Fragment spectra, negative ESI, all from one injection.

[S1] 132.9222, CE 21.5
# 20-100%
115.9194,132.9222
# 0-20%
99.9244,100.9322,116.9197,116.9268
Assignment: Likely inorganic or metal-containing ion. This scan alone may not settle the call. Confidence 0.78. Retention time: 1761 s.

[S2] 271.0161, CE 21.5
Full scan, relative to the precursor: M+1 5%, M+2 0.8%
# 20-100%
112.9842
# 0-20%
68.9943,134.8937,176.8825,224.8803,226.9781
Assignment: Likely inorganic or metal-containing ion. Confidence 0.80. Retention time: 1761 s.

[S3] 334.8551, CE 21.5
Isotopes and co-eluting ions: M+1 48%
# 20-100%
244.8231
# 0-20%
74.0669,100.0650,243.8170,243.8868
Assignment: Likely inorganic or metal-containing ion. This scan alone may not settle the call. Confidence 0.78. Retention time: 1762 s.

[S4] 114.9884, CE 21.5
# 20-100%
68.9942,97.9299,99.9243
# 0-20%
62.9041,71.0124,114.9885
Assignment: Likely inorganic or metal-containing ion. This scan alone may not settle the call. Confidence 0.78. The spectrum may be mixed. Retention time: 1762 s.

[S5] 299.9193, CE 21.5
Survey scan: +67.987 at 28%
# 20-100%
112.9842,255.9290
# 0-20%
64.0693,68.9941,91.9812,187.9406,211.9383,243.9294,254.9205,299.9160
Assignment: Likely inorganic or metal-containing ion. Confidence 0.80. Retention time: 1762 s.

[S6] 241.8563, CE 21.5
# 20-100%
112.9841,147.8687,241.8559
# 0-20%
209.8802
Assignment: Likely inorganic or metal-containing ion. This scan alone may not settle the call. Confidence 0.78. Retention time: 1763 s.

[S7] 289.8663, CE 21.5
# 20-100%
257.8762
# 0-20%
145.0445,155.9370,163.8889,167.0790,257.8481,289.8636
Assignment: Likely inorganic or metal-containing ion. This scan alone may not settle the call. Confidence 0.78. Retention time: 1763 s.

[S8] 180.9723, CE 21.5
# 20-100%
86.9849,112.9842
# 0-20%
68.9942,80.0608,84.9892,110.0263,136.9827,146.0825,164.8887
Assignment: Likely inorganic or metal-containing ion. Confidence 0.80. The spectrum may be mixed. Retention time: 1763 s.

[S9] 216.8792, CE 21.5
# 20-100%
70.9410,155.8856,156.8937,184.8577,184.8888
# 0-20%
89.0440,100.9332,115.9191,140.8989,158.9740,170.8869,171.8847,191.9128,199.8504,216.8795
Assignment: Likely inorganic or metal-containing ion. Confidence 0.80. The spectrum may be mixed. Retention time: 1763 s.

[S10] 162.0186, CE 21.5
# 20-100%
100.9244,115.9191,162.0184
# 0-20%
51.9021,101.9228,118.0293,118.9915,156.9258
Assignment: Likely inorganic or metal-containing ion. Confidence 0.80. The spectrum may be mixed. Retention time: 1764 s.

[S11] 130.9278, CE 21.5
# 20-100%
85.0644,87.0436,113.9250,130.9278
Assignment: Likely inorganic or metal-containing ion. This scan alone may not settle the call. Confidence 0.78. The spectrum may be mixed. Retention time: 1764 s.

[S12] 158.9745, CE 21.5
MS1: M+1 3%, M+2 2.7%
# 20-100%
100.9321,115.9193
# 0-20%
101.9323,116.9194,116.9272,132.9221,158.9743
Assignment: Likely inorganic or metal-containing ion. Confidence 0.80. Retention time: 1764 s.

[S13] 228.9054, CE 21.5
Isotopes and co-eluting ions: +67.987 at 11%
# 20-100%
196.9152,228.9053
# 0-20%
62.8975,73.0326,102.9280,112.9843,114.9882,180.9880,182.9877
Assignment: Likely inorganic or metal-containing ion. Confidence 0.80. Retention time: 1764 s.

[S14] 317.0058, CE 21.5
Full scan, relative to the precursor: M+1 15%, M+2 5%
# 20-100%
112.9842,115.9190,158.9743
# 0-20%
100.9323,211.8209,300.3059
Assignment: Likely inorganic or metal-containing ion. Confidence 0.80. Retention time: 1764 s.

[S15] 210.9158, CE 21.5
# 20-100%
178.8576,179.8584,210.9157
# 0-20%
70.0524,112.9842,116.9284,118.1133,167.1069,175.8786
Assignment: Likely inorganic or metal-containing ion. Confidence 0.80. The spectrum may be mixed. Retention time: 1765 s.

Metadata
Source: Solanum lycopersicum
MS platform: Thermo Q Exactive Plus Orbitrap
Preparation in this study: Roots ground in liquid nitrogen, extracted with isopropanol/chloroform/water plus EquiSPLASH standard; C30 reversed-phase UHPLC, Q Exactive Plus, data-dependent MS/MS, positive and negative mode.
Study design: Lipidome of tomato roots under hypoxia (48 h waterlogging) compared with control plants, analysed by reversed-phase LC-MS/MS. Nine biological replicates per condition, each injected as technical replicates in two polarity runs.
Sample metadata: strain: Moneymaker; material: roots; treatment: control (no waterlogging); extract: isopropanol/chloroform/methanol lipid extraction; method: C30 reversed phase, negative mode
Project: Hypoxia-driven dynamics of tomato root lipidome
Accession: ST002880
